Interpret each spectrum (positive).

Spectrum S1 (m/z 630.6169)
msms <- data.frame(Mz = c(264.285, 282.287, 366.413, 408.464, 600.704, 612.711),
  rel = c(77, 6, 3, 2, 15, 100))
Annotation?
Composition C42H80NO2+; not identified further. This scan alone may not settle the call. Much of the strong signal is not assigned to this ion. Observed at 63.9 min.

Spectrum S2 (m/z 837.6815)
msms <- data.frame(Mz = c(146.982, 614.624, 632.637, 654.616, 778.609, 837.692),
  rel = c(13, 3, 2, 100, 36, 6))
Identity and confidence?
Likely the lipid SM 42:1;O2 (C47H95N2O6P, [M+Na]+). Estimated probability 0.83. Observed at 63.9 min.
Fragment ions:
146.982: C2H5NaO4P+
778.609: C44H86NNaO6P+ (C3H9N lost)

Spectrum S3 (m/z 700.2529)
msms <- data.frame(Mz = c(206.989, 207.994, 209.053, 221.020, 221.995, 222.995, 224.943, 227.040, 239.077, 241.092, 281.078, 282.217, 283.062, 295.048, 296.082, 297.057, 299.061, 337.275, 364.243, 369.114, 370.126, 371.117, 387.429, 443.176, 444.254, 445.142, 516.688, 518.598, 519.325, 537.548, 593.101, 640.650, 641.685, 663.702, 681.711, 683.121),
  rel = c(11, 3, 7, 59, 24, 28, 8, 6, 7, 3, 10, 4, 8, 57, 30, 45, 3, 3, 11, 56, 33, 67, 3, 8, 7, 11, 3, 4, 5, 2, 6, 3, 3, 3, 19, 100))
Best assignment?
Likely siloxane background ion. This scan alone may not settle the call. Estimated probability 0.93. Observed at 63.9 min.

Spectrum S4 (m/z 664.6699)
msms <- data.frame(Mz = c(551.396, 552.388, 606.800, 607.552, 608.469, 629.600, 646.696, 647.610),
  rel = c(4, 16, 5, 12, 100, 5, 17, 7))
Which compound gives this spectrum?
Likely inorganic or metal-containing ion. This scan alone may not settle the call. Estimated probability 0.78. Observed at 64.1 min.

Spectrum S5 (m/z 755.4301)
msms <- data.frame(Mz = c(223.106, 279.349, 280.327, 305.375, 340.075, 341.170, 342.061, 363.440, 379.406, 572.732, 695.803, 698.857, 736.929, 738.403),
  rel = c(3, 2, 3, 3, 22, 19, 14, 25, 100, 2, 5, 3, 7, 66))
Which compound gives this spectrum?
Losses from the precursor: NH3 to 738.403. Tentative formulas, best first: C38H63N2O13+ (score 0.40, explains 53%); C36H64N2NaO13+ (score 0.21, explains 56%). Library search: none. Observed at 64.1 min.

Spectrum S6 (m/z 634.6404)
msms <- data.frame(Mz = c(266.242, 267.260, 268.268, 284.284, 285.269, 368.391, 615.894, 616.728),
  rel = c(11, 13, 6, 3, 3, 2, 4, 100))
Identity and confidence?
Tentative composition C42H82NO2+. What was isolated is the M+2 isotope of that ion. Observed at 64.2 min.

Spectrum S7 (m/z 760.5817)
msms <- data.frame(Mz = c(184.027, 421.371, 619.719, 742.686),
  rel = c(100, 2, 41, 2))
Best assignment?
Tentative composition C42H83NO8P+. This scan alone may not settle the call. Observed at 64.2 min.

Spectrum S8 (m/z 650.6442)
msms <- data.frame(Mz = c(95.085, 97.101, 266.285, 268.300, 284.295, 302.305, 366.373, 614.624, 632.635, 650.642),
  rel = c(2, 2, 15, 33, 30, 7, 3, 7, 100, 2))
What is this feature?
A weak lead: Cer 42:1;O2, C42H83NO3, [M+H]+. Estimated probability 0.67. Observed at 64.4 min.
Fragment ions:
266.285: C18H36N+
268.300: C18H38N+
284.295: C18H38NO+
302.305: C18H40NO2+
614.624: C42H80NO+ (2 H2O lost)
632.635: C42H82NO2+ (H2O lost)
650.642: precursor

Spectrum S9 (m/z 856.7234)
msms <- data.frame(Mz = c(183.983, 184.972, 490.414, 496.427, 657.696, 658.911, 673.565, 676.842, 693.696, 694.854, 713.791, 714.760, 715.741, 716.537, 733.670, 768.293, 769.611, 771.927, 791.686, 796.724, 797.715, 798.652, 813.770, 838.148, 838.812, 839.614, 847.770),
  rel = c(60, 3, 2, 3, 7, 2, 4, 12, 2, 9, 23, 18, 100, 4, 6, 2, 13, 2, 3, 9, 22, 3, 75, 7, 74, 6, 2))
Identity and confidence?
Tentative composition C50H98NO9+. This scan alone may not settle the call. Much of the strong signal is not assigned to this ion. Observed at 64.4 min.

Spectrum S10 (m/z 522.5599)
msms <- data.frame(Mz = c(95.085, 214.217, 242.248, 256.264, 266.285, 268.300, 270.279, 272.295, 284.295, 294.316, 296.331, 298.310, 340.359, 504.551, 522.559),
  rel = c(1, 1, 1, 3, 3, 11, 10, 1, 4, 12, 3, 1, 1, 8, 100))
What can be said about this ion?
Tentative composition C35H72NO+. This scan alone may not settle the call. Estimated probability 0.68. Observed at 64.4 min.
Fragment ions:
95.085: C7H11+
214.217: C13H28NO+
242.248: C15H32NO+
256.264: C16H34NO+
266.285: C18H36N+
268.300: C18H38N+
270.279: C17H36NO+
272.295: C17H38NO+
284.295: C18H38NO+
294.316: C20H40N+
296.331: C20H42N+
298.310: C19H40NO+
504.551: C35H70N+ (H2O lost)
522.559: precursor
Candidates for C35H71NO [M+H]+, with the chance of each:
N-heptadecyloctadecanamide, CCCCCCCCCCCCCCCCCNC(=O)CCCCCCCCCCCCCCCCC: 0.19
something else: 0.81

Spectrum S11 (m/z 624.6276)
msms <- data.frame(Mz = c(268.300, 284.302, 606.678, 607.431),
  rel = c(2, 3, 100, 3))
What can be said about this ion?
Composition C40H82NO3+; not identified further. This scan alone may not settle the call. Much of the strong signal is not assigned to this ion. Observed at 64.5 min.

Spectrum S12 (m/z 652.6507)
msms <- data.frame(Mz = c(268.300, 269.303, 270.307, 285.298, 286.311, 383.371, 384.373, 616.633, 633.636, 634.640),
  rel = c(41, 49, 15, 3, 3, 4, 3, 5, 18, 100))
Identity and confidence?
Composition C42H84NO3+; not identified further. What was isolated is the M+2 isotope of that ion. Observed at 64.5 min.

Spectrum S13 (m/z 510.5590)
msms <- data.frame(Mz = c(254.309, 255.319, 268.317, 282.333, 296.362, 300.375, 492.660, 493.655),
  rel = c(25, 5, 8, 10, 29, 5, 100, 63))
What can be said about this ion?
Tentative composition C34H72NO+. This scan alone may not settle the call. Observed at 64.7 min.

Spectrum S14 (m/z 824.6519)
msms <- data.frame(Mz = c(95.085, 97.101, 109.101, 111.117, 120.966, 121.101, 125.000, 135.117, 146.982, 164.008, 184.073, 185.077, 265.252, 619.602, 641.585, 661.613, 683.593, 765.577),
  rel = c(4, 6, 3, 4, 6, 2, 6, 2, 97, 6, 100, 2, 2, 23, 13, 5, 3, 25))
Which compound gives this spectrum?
Tentative composition C46H92NNaO7P+. Likely class: Glycerophospholipids. Estimated probability 0.74. Observed at 64.8 min.
Fragment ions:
97.101: C7H13+
146.982: C2H5NaO4P+
164.008: C2H8NNaO4P+
661.613: C43H81O4+
765.577: C43H83NaO7P+ (C3H9N lost)

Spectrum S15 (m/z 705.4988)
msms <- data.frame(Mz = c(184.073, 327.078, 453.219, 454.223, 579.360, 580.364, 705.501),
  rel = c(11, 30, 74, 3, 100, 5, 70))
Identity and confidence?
Tentative composition C45H70O4P+. This scan alone may not settle the call. Estimated probability 0.71. Observed at 64.8 min.
Fragment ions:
327.078: C18H16O4P+
453.219: C27H34O4P+
579.360: C36H52O4P+
705.501: precursor
Candidates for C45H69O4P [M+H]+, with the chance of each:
tris(4-nonylphenyl) phosphate, CCCCCCCCCc1ccc(OP(=O)(Oc2ccc(CCCCCCCCC)cc2)Oc2ccc(CCCCCCCCC)cc2)cc1: 0.05
tris(2-nonylphenyl) phosphate, CCCCCCCCCc1ccccc1OP(=O)(Oc1ccccc1CCCCCCCCC)Oc1ccccc1CCCCCCCCC: 0.05
something else: 0.90

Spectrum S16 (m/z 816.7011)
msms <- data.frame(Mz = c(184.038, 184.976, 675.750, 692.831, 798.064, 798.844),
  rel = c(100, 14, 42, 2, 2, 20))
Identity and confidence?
Tentative composition C47H96N2O6P+. What was isolated is the M+1 isotope of that ion. Observed at 65.0 min.

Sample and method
Organism or sample type: Homo sapiens
Instrument: LTQ Orbitrap Velos
Study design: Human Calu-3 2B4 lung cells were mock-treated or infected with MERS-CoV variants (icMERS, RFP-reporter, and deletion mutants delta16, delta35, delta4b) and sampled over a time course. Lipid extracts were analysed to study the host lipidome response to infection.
Sample: time: 0 hours; material: Calu-3 2B4 cells; method: lipidomics, positive mode; treatment: MERS-CoV delta16 mutant infection
Study: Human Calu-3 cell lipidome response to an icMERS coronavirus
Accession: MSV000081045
